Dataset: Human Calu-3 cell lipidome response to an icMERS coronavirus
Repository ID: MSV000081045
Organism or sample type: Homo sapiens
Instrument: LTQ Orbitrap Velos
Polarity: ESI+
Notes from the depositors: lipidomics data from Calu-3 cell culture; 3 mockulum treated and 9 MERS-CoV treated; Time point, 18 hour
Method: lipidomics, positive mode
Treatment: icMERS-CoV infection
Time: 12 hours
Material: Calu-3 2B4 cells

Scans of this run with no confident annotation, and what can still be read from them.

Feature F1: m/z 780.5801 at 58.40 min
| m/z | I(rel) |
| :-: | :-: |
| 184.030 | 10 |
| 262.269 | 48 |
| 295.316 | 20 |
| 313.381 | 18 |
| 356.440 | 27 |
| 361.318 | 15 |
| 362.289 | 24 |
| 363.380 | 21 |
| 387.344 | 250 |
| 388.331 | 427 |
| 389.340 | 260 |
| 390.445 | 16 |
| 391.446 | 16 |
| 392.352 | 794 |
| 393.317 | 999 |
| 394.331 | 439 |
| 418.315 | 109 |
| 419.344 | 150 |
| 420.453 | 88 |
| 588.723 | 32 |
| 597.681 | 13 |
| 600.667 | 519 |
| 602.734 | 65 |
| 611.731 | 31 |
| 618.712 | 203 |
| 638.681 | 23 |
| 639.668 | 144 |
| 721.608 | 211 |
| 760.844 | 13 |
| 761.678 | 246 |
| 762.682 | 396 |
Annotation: Best ion formula, uncertain: C45H81NO7P+. Class: Glycerophospholipids. What was isolated is the M+2 isotope of that ion. Estimated probability 0.89.

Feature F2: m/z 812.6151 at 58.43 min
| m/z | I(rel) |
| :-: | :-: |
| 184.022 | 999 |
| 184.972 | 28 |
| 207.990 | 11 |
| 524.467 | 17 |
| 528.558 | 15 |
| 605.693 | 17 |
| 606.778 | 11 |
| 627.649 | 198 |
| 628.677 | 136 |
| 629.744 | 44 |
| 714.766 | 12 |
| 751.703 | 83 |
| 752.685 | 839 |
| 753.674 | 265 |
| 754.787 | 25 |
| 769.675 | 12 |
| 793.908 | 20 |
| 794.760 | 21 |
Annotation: The ion is C46H87NO8P+. A better scan would help confirm this.

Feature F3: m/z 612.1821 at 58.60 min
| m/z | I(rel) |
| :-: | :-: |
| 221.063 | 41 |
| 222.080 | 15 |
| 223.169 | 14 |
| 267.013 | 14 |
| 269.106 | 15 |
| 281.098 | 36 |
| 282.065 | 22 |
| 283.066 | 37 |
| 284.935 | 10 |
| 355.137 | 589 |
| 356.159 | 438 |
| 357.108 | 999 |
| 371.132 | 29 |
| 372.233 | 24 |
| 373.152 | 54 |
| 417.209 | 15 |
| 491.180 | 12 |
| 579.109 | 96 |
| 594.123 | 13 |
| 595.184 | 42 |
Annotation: Likely siloxane background ion. A better scan would help confirm this. Estimated probability 0.93.
